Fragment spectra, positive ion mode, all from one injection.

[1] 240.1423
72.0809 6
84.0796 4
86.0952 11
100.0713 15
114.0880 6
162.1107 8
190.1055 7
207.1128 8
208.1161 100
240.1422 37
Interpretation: Precursor loses CH4O to 208.1161. Ion formula probably C12H19N2O3+. What was isolated is the M+1 isotope of that ion. Eluted at 445 s.

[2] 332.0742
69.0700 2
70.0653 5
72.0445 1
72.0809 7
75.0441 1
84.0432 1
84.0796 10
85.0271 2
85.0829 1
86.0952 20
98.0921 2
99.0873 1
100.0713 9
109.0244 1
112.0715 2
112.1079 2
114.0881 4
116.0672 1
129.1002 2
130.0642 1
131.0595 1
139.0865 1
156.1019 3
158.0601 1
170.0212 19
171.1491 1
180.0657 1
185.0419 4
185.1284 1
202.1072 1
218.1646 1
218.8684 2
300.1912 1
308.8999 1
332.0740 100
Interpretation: Precursor loses C6H10O5 to 170.0212. Small ions: 75.0441 C3H7O2+, 72.0809 C4H10N+, 72.0445 C3H6NO+, 70.0653 C4H8N+, 69.0700 C5H9+. Eluted at 445 s.

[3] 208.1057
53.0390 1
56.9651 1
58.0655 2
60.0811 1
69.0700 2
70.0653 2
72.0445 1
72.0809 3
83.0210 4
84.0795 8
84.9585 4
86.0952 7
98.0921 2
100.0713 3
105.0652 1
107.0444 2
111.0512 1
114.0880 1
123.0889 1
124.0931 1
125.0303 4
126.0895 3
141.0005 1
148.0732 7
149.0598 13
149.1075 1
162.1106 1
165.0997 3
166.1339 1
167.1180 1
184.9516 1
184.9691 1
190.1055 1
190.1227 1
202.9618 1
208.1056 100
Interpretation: Precursor loses HNCO to 165.0997. Small ions: 105.0652 C3H9N2O2+, 72.0809 C4H10N+, 72.0445 C3H6NO+, 70.0653 C4H8N+, 69.0700 C5H9+. Eluted at 446 s.

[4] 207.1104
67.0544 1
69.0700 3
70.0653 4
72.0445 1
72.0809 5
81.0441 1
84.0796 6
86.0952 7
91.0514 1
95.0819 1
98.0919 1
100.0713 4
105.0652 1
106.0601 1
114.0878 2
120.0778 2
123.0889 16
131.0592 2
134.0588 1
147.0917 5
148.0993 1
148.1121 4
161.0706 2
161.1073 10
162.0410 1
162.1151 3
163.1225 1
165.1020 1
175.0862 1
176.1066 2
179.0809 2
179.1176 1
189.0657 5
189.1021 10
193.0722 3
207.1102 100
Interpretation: Ion formula probably C9H16N2NaO2+. Another ion of the same compound would help confirm this. Eluted at 447 s.

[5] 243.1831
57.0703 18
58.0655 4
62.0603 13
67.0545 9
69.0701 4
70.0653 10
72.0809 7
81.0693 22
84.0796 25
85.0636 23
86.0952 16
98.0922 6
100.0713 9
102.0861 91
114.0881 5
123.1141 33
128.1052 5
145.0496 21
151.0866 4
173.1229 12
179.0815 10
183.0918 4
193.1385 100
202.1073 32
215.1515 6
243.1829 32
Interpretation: Small ions: 81.0693 C6H9+, 72.0809 C4H10N+, 70.0653 C4H8N+, 67.0545 C5H7+. Eluted at 448 s.

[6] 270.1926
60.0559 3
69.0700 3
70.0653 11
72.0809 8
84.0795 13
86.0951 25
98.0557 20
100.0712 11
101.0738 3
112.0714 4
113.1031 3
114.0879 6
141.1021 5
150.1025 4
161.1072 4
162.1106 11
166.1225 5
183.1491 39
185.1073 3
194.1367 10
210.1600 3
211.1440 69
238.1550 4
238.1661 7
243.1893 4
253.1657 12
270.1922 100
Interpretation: Precursor loses NH3 to 253.1657, CH4O to 238.1661. Main product ions: 253.1657 C12H21N4O2+, 211.1440 C11H19N2O2+, 183.1491 C10H19N2O+, 84.0795 C5H10N+, 72.0809 C4H10N+, 70.0653 C4H8N+. Tentatively cyclo(L-Leu-Arg), CC(C)CC1NC(=O)C(CCCNC(=N)N)NC1=O or a related isomer (C12H23N5O2, [M+H]+). Eluted at 448 s.
Candidates for C12H23N5O2 [M+H]+, with the chance of each: cyclo(L-Leu-Arg), CC(C)CC1NC(=O)C(CCCNC(=N)N)NC1=O, p=44% | CCC(C)C1NC(=O)C(CCCNC(=N)N)NC1=O (in silico), p=7% | none of these, p=49%

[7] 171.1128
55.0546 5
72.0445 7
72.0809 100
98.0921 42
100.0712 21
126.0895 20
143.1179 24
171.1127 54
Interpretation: Precursor loses CO to 143.1179. Fragment formulas: 143.1179 C7H15N2O+, 72.0809 C4H10N+, 72.0445 C3H6NO+, 55.0546 C4H7+. Likely formula C8H14N2O2 ([M+H]+, ion C8H15N2O2+). Class: Carboxylic acids and derivatives. Eluted at 449 s.
Candidates for C8H14N2O2 [M+H]+, with the chance of each: 2-methyl-5-propan-2-yl-2,5-dihydropyrazine-3,6-diol, CC1N=C(O)C(C(C)C)N=C1O, p=42% | 3-methyl-6-propylpiperazine-2,5-dione, CCCC1NC(=O)C(C)NC1=O, p=7% | 2-(2-hydroxyethyl)-4-propyl-1,4-dihydroimidazol-5-one, CCCC1N=C(CCO)NC1=O, p=3% | none of these, p=48%

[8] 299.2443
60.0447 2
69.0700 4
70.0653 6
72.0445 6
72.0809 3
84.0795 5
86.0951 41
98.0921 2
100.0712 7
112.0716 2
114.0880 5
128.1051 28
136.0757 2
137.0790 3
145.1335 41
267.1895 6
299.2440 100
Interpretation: Small ions: 72.0809 C4H10N+, 72.0445 C3H6NO+, 70.0653 C4H8N+, 69.0700 C5H9+. Eluted at 450 s.

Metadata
Species: Caenorhabditis elegans
Instrument: Q Exactive HF
Genotype: cest-33 mutant
Material: spent medium (exo-metabolome)
Method: positive ion mode
Project: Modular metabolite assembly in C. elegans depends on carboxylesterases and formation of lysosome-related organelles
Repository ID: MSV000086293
